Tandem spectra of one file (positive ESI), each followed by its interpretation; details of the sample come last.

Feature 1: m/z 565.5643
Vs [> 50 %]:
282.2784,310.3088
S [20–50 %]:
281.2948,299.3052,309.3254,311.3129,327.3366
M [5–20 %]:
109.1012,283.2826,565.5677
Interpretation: Likely N-[2-(hexadecanoylamino)ethyl]octadecanamide, CCCCCCCCCCCCCCCCCC(=O)NCCNC(=O)CCCCCCCCCCCCCCC or a close isomer (C36H72N2O2, [M+H]+). Likely class: Fatty Acyls. Confidence 0.73. It comes off at 5.7 min.
Candidates for C36H72N2O2 [M+H]+, with the chance of each: N-[2-(hexadecanoylamino)ethyl]octadecanamide, CCCCCCCCCCCCCCCCCC(=O)NCCNC(=O)CCCCCCCCCCCCCCC (0.73) | not listed (0.27)

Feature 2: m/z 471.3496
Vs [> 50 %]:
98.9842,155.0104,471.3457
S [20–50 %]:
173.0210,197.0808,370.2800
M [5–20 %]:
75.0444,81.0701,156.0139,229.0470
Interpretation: Ion formula probably C30H47O4+. A better scan would help confirm this. It comes off at 5.6 min.

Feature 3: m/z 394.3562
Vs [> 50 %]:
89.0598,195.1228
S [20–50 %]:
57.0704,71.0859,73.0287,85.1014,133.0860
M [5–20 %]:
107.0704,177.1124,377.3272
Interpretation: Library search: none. No formula scored well. By mass alone: 89.0598 C4H9O2+, 85.1014 C6H13+, 73.0287 C3H5O2+, 71.0859 C5H11+, 57.0704 C4H9+. It comes off at 5.5 min.

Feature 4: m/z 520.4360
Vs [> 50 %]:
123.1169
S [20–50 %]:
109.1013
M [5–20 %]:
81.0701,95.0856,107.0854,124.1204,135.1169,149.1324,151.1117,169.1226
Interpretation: Likely formula C32H54O4 ([M+NH4]+, ion C32H58NO4+). Confidence 0.73. It comes off at 5.6 min.

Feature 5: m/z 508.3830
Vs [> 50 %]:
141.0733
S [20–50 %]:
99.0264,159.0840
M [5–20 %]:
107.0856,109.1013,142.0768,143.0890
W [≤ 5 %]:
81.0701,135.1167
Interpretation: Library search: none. Tentative formulas, best first: C30H54NO3S+ (score 0.16, explains 98%). By mass alone: 109.1013 C8H13+, 107.0856 C8H11+. It comes off at 5.6 min.

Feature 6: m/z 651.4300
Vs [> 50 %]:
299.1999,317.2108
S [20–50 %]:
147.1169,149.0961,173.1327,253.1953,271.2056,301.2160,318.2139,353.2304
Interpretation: Ion formula probably C40H59O7+. This ion alone may not settle the call. Confidence 0.65. It comes off at 5.6 min.

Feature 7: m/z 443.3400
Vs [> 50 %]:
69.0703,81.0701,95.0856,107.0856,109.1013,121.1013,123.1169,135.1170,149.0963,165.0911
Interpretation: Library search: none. No formula scored well. By mass alone: 109.1013 C8H13+, 107.0856 C8H11+, 95.0856 C7H11+, 81.0701 C6H9+, 69.0703 C5H9+. It comes off at 5.6 min.

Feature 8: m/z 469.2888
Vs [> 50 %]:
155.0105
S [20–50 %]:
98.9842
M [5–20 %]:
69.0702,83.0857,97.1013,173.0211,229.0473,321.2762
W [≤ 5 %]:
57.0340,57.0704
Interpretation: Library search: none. No formula scored well. By mass alone: 97.1013 C7H13+, 83.0857 C6H11+, 69.0702 C5H9+. It comes off at 5.6 min.

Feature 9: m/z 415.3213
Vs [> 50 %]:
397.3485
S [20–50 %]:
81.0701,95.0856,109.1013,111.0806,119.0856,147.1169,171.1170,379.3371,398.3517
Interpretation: The ion is C27H43O3+. Confidence 0.99. It comes off at 5.5 min.
Candidates for C27H42O3 [M+H]+, with the chance of each: Metenolone enanthate, CCCCCCC(=O)OC1CCC2C3CCC4CC(=O)C=C(C)C4(C)C3CCC12C (0.15) | CCCCCCC(=O)OC1CCC2C3C(C)CC4=CC(=O)CCC4C3C(C)CC12C (0.12) | CCCCCCC(=O)OC1CCC2C3CCC4=CC(=O)C(C)CC4(C)C3CCC12C (0.09) | not listed (0.64)

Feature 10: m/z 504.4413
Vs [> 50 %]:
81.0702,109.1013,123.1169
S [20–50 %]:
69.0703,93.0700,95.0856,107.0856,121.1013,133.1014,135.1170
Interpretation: Likely formula C32H54O3 ([M+NH4]+, ion C32H58NO3+). Confidence 0.81. It comes off at 5.7 min.

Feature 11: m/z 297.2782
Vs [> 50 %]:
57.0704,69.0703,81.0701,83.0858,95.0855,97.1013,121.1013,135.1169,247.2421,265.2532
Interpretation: A weak lead: FA 18:1 methyl ester, C19H36O2, [M+H]+. Confidence 0.64. It comes off at 5.7 min.

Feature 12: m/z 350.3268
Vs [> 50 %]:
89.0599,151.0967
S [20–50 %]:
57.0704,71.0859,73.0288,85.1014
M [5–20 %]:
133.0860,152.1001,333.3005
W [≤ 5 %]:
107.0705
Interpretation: Tentatively 2-[2-(2-tridecoxyethoxy)ethoxy]ethanol, CCCCCCCCCCCCCOCCOCCOCCO or a related isomer (C19H40O4, [M+NH4]+). Likely class: Organooxygen compounds. Confidence 0.59. It comes off at 5.6 min.
Candidates for C19H40O4 [M+NH4]+, with the chance of each: 2-[2-(2-tridecoxyethoxy)ethoxy]ethanol, CCCCCCCCCCCCCOCCOCCOCCO (0.59) | 2-[2-[2-(11-methyldodecoxy)ethoxy]ethoxy]ethanol, CC(C)CCCCCCCCCCOCCOCCOCCO (0.07) | not listed (0.34)

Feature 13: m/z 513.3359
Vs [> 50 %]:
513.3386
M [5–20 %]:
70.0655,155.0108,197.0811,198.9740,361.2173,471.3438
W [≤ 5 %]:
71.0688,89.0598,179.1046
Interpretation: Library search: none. No formula scored well. By mass alone: 89.0598 C4H9O2+, 70.0655 C4H8N+. It comes off at 5.6 min.

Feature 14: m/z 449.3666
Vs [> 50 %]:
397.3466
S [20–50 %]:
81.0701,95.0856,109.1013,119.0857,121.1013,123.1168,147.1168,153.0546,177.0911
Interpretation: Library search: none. No formula scored well. By mass alone: 147.1168 C11H15+, 119.0857 C9H11+, 109.1013 C8H13+, 95.0856 C7H11+, 81.0701 C6H9+. It comes off at 5.6 min.

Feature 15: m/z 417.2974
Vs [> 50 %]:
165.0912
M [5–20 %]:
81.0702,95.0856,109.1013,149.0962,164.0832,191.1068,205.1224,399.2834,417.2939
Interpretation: The ion is C26H41O4+. A better scan would help confirm this. Confidence 0.92. It comes off at 5.6 min.

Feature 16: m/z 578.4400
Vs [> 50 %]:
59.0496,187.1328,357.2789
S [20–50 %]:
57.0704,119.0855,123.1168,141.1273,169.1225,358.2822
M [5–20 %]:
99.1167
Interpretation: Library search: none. No formula scored well. By mass alone: 123.1168 C9H15+, 119.0855 C9H11+, 99.1167 C7H15+, 59.0496 C3H7O+, 57.0704 C4H9+. It comes off at 5.6 min.

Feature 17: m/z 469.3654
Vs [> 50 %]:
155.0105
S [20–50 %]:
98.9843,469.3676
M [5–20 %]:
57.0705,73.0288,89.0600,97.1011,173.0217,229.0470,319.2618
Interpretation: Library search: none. Tentative formulas, best first: C29H50NaO3+ (score 0.08, explains 91%). By mass alone: 97.1011 C7H13+, 89.0600 C4H9O2+, 73.0288 C3H5O2+, 57.0705 C4H9+. It comes off at 5.7 min.

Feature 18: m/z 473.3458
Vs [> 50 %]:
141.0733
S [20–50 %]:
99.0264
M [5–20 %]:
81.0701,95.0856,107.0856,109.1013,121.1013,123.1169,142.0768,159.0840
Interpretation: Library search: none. No formula scored well. By mass alone: 123.1169 C9H15+, 121.1013 C9H13+, 109.1013 C8H13+, 107.0856 C8H11+, 81.0701 C6H9+. It comes off at 5.6 min.

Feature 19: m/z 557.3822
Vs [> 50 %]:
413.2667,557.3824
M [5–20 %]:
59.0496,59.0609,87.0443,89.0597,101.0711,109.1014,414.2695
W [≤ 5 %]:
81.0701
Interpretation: Likely formula C32H54O6 ([M+Na]+, ion C32H54NaO6+). Confidence 0.90. It comes off at 5.5 min.
Candidates for C32H54O6 [M+Na]+, with the chance of each: CCCCCCCC(=O)OC1CCC2(C)C(C1)CC(O)C1C2CC(O)C2(C)C(C(C)CCC(=O)O)CCC12 (0.48) | CCCCCCOC(=O)CCCC(C)(C)c1cc(O)c(C(C)(C)CCCC(=O)OCCCCCC)cc1O (0.09) | not listed (0.43)

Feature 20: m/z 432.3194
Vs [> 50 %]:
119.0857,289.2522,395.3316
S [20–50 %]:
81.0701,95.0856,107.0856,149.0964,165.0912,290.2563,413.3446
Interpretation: Ion formula probably C27H43O4+. What was isolated is the M+1 isotope of that ion. Confidence 0.73. It comes off at 5.7 min.

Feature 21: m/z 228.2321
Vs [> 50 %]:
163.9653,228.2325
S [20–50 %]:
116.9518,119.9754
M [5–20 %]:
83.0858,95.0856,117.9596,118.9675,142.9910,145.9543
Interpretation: Reads as inorganic or metal-containing ion. Confidence 0.80. It comes off at 5.7 min.

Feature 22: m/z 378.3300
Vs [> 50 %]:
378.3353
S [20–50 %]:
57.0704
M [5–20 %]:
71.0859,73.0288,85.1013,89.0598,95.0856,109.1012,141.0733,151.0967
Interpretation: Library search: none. No formula scored well. By mass alone: 89.0598 C4H9O2+, 85.1013 C6H13+, 73.0288 C3H5O2+, 71.0859 C5H11+, 57.0704 C4H9+. It comes off at 5.6 min.

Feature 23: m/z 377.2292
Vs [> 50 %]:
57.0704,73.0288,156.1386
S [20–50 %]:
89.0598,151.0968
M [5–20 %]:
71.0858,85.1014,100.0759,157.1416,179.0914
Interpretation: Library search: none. Tentative formulas, best first: C17H33N2O7+ (score 0.28, explains 92%). By mass alone: 89.0598 C4H9O2+, 85.1014 C6H13+, 73.0288 C3H5O2+, 71.0858 C5H11+, 57.0704 C4H9+. It comes off at 5.7 min.

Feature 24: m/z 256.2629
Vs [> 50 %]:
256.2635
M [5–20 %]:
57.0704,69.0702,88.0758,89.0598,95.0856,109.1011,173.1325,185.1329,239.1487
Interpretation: The ion is C16H34NO+. It comes off at 5.7 min.

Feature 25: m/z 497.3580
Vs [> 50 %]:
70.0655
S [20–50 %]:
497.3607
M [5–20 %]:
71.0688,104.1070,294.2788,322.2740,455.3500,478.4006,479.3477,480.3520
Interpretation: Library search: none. Tentative formulas, best first: C27H49N2O6+ (score 0.82, explains 68%). The first would be C27H48N2O6 as [M+H]+. Precursor loses H2O to 479.3477, C8H13NO5 to 294.2788. By mass alone: 104.1070 C5H14NO+, 70.0655 C4H8N+. It comes off at 5.6 min.

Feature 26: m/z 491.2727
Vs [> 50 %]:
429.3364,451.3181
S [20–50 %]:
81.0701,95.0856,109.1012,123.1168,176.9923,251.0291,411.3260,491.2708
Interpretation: Ion formula probably C22H45NaO8P+. This ion alone may not settle the call. Confidence 0.62. It comes off at 5.6 min.

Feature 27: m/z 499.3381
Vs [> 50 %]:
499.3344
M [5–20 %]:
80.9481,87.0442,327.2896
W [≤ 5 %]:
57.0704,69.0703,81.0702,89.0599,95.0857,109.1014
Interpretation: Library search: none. No formula scored well. By mass alone: 109.1014 C8H13+, 89.0599 C4H9O2+, 87.0442 C4H7O2+, 81.0702 C6H9+, 69.0703 C5H9+. It comes off at 5.7 min.

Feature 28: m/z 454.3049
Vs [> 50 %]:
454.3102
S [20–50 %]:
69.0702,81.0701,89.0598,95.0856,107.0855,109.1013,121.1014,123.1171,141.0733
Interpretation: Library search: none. No formula scored well. By mass alone: 109.1013 C8H13+, 107.0855 C8H11+, 95.0856 C7H11+, 89.0598 C4H9O2+, 81.0701 C6H9+. It comes off at 5.7 min.

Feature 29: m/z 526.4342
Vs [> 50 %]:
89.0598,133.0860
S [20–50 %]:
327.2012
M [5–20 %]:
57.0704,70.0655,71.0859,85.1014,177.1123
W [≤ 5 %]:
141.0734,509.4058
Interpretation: Tentatively CCCCCCCCCCCCCOCCOCCOCCOCCOCCOCCOCCO or a related isomer (C27H56O8, [M+NH4]+). Likely class: Organooxygen compounds. Confidence 0.68. It comes off at 5.6 min.
Candidates for C27H56O8 [M+NH4]+, with the chance of each: CCCCCCCCCCCCCOCCOCCOCCOCCOCCOCCOCCO (0.68) | CC(C)CCCCCCCCCCOCCOCCOCCOCCOCCOCCOCCO (0.04) | not listed (0.28)

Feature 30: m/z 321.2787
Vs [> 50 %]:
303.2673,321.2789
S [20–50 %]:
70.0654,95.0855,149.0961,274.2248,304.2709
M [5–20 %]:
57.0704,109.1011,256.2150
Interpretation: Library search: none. No formula scored well. Precursor loses H2O to 303.2673. By mass alone: 109.1011 C8H13+, 95.0855 C7H11+, 70.0654 C4H8N+, 57.0704 C4H9+. It comes off at 5.6 min.

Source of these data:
Organism: Rattus norvegicus
Instrument: Q Exactive
This injection: material: feces
Project: ONR RatStudy
